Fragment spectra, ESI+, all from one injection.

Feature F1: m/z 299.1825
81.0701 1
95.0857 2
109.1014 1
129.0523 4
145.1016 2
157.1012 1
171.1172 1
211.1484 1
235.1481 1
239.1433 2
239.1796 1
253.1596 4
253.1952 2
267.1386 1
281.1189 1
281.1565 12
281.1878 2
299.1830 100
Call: Low-mass fragments fit 171.1172 C13H15+, 157.1012 C12H13+, 145.1016 C11H13+, 109.1014 C8H13+, 95.0857 C7H11+, 81.0701 C6H9+. No formula scored well. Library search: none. Elutes at 17.6 min.

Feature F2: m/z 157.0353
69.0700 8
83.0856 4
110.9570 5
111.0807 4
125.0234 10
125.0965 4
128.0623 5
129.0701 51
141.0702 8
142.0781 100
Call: Low-mass fragments fit 125.0234 C6H5O3+. No formula scored well. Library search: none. Elutes at 17.6 min.

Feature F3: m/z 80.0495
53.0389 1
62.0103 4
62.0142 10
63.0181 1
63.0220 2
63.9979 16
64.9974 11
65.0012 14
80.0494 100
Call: Ion formula probably C5H6N+. Elutes at 17.6 min.

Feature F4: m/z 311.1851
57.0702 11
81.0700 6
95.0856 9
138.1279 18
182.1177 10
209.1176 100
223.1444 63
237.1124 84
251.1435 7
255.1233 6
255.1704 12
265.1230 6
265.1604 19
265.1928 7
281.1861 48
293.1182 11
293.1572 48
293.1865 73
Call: Ion formula probably C17H27O5+. This scan alone may not settle the call. Elutes at 17.7 min.

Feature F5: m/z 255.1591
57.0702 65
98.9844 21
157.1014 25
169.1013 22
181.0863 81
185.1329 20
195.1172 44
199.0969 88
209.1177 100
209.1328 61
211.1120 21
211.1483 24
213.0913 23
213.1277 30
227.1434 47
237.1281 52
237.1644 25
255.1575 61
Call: Ion formula probably C14H23O4+. Elutes at 17.7 min.
Peak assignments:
255.1575: C14H23O4+ (precursor)
209.1177: C12H17O3+ loss of C2H6O
199.0969: C10H15O4+ loss of C4H8
181.0863: C10H13O3+ loss of C4H10O
169.1013: C13H13+ loss of CH10O4
157.1014: C12H13+ loss of C2H10O4
57.0702: C4H9+

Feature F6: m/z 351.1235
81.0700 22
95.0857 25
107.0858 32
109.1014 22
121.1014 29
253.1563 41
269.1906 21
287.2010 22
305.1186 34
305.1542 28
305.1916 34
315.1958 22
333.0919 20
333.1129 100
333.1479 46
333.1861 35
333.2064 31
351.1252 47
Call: Ion formula probably C21H19O5+. This scan alone may not settle the call. Elutes at 17.7 min.

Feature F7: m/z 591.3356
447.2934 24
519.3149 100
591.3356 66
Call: Ion formula probably C27H52NaO12+. Elutes at 17.7 min.
Peak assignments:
591.3356: C27H52NaO12+ (precursor)
519.3149: C24H48NaO10+ loss of C3H4O2
447.2934: C21H44NaO8+

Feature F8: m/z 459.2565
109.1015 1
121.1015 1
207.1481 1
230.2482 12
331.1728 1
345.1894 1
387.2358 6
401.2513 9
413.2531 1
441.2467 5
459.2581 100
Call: Likely formula C21H40O9 ([M+Na]+, ion C21H40NaO9+). This ion alone may not settle the call. Elutes at 17.7 min.
Peak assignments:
459.2581: C21H40NaO9+ (precursor)
441.2467: C21H38NaO8+ loss of H2O
413.2531: C20H38NaO7+ loss of CH2O2
401.2513: C19H38NaO7+ loss of C2H2O2
387.2358: C18H36NaO7+ loss of C3H4O2
345.1894: C15H30NaO7+
331.1728: C14H28NaO7+
121.1015: C9H13+
109.1015: C8H13+

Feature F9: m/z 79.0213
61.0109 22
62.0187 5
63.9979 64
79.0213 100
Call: Dimethyl sulfoxide, C[S+](C)[O-]; C2H6OS, [M+H]+. No standard was run. Elutes at 17.7 min.
Peak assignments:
79.0213: C2H7OS+ (precursor)
61.0109: C2H5S+ loss of H2O
Ranked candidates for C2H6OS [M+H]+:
Dimethyl sulfoxide, C[S+](C)[O-] 0.90
none of these 0.10

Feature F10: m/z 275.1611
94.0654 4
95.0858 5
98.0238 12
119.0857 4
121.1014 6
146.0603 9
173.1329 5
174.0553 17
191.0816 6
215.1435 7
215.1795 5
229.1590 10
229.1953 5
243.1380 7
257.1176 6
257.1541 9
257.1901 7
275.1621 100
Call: Ion formula probably C15H24NaO3+. This ion alone may not settle the call. Elutes at 17.7 min.

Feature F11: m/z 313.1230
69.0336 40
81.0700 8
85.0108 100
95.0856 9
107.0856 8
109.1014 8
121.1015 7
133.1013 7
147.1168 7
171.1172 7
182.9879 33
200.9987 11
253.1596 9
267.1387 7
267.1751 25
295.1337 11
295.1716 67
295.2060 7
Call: Low-mass fragments fit 171.1172 C13H15+, 147.1168 C11H15+, 133.1013 C10H13+, 121.1015 C9H13+, 109.1014 C8H13+, 107.0856 C8H11+, 95.0856 C7H11+, 81.0700 C6H9+, 69.0336 C4H5O+. No formula scored well. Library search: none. Elutes at 17.7 min.

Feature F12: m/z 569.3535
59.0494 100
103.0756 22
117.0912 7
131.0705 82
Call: Ion formula probably C27H53O12+. Elutes at 17.8 min.
Peak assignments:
131.0705: C6H11O3+
117.0912: C6H13O2+
103.0756: C5H11O2+
59.0494: C3H7O+

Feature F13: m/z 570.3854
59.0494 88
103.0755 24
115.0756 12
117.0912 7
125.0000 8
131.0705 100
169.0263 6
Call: Ion formula probably C27H56NO11+. Elutes at 17.8 min.
Peak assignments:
131.0705: C6H11O3+
117.0912: C6H13O2+
115.0756: C6H11O2+
103.0755: C5H11O2+
59.0494: C3H7O+

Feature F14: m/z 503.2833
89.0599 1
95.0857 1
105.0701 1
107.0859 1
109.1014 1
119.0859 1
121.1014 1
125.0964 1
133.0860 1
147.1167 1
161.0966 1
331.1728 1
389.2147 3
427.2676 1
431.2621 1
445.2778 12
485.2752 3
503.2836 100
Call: Low-mass fragments fit 147.1167 C11H15+, 121.1014 C9H13+, 119.0859 C9H11+, 109.1014 C8H13+, 95.0857 C7H11+, 89.0599 C4H9O2+. No formula scored well. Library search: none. Elutes at 17.8 min.

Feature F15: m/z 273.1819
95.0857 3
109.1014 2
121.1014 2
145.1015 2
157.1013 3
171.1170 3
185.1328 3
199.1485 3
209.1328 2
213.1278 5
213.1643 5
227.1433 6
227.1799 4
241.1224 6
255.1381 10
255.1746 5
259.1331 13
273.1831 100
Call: Low-mass fragments fit 121.1014 C9H13+, 109.1014 C8H13+, 95.0857 C7H11+. No formula scored well. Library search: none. Elutes at 17.8 min.

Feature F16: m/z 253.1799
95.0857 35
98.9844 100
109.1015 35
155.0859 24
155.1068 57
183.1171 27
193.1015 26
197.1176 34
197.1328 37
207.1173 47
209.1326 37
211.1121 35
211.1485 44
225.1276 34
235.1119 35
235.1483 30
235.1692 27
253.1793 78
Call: Ion formula C15H25O3+; adduct and structure open. Elutes at 17.8 min.
Peak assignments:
253.1793: C15H25O3+ (precursor)
235.1692: C15H23O2+ loss of H2O
197.1176: C11H17O3+ loss of C4H8
183.1171: C14H15+ loss of CH10O3
155.1068: C9H15O2+ loss of C6H10O
155.0859: C12H11+ loss of C3H14O3
109.1015: C8H13+
95.0857: C7H11+

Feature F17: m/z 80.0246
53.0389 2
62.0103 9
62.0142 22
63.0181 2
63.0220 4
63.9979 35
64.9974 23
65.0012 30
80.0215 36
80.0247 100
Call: Ion formula C2H7OS+; adduct and structure open. What was isolated is the M+1 isotope of that ion. Elutes at 17.8 min.

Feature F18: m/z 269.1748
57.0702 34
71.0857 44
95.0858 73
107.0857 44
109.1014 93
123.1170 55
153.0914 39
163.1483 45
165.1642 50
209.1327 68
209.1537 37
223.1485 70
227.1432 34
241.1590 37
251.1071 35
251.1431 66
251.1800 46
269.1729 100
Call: Ion formula probably C15H25O4+. Elutes at 17.8 min.
Peak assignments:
269.1729: C15H25O4+ (precursor)
209.1537: C13H21O2+ loss of C2H4O2
165.1642: C12H21+
163.1483: C12H19+
153.0914: C9H13O2+
123.1170: C9H15+
109.1014: C8H13+
107.0857: C8H11+
95.0858: C7H11+
71.0857: C5H11+
57.0702: C4H9+

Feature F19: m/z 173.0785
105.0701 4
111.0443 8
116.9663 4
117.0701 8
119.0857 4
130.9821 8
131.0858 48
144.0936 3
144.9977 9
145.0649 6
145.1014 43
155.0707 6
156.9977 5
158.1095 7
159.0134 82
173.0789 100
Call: Ion formula probably C6H14NaO4+. This ion alone may not settle the call. Elutes at 17.8 min.

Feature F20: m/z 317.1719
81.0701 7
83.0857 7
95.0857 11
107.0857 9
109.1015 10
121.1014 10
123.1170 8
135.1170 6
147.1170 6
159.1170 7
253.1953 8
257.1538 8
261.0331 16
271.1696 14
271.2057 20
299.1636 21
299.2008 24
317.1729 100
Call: Ion formula probably C17H26NaO4+. Elutes at 17.8 min.
Peak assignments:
317.1729: C17H26NaO4+ (precursor)
257.1538: C17H21O2+ loss of H5NaO2
159.1170: C12H15+
147.1170: C11H15+
135.1170: C10H15+
123.1170: C9H15+
121.1014: C9H13+
109.1015: C8H13+
107.0857: C8H11+
95.0857: C7H11+
83.0857: C6H11+
81.0701: C6H9+

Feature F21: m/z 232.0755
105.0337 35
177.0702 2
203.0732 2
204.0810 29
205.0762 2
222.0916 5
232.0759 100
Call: [M+H-H2O]+ of C16H11NO2, probably 2-Cyano-3,3-diphenylacrylic acid, N#CC(C(=O)O)=C(c1ccccc1)c1ccccc1. Likely class: Benzene and substituted derivatives. Elutes at 17.8 min.
Peak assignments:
232.0759: C16H10NO+ (precursor)
204.0810: C15H10N+ loss of CO
177.0702: C14H9+ loss of C2HNO
105.0337: C7H5O+
Ranked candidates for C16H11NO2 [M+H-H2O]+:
2-Cyano-3,3-diphenylacrylic acid, N#CC(C(=O)O)=C(c1ccccc1)c1ccccc1 0.80
none of these 0.20

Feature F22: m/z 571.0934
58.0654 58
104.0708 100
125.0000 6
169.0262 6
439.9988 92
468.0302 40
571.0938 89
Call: Low-mass fragments fit 104.0708 C4H10NO2+, 58.0654 C3H8N+. No formula scored well. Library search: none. Elutes at 17.9 min.

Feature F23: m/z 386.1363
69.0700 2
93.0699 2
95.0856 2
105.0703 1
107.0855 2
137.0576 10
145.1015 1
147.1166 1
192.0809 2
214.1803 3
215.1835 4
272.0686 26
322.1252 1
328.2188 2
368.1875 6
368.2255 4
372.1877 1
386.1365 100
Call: Likely formula C22H21NO4 ([M+Na]+, ion C22H21NNaO4+). This ion alone may not settle the call. Elutes at 17.9 min.
Peak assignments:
386.1365: C22H21NNaO4+ (precursor)
272.0686: C16H11NNaO2+
192.0809: C14H10N+
147.1166: C11H15+
145.1015: C11H13+
137.0576: C6H10NaO2+
107.0855: C8H11+
105.0703: C8H9+
95.0856: C7H11+
93.0699: C7H9+
69.0700: C5H9+

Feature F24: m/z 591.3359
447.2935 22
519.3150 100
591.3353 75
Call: Ion formula probably C27H52NaO12+. Elutes at 17.9 min.
Peak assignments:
591.3353: C27H52NaO12+ (precursor)
519.3150: C24H48NaO10+ loss of C3H4O2
447.2935: C21H44NaO8+

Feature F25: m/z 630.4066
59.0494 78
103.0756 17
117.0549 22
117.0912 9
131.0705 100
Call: Likely formula C29H56O13 ([M+NH4]+, ion C29H60NO13+). Elutes at 17.9 min.
Peak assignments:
131.0705: C6H11O3+
117.0912: C6H13O2+
117.0549: C5H9O3+
103.0756: C5H11O2+
59.0494: C3H7O+

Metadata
MS platform: Q Exactive HF
Study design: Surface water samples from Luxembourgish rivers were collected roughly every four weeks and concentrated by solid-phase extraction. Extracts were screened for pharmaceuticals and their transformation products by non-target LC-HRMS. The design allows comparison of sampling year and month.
Material: river surface water
Setting: river, Luxembourg monitoring
Method: LC-HRMS Q Exactive HF, positive mode
Extract: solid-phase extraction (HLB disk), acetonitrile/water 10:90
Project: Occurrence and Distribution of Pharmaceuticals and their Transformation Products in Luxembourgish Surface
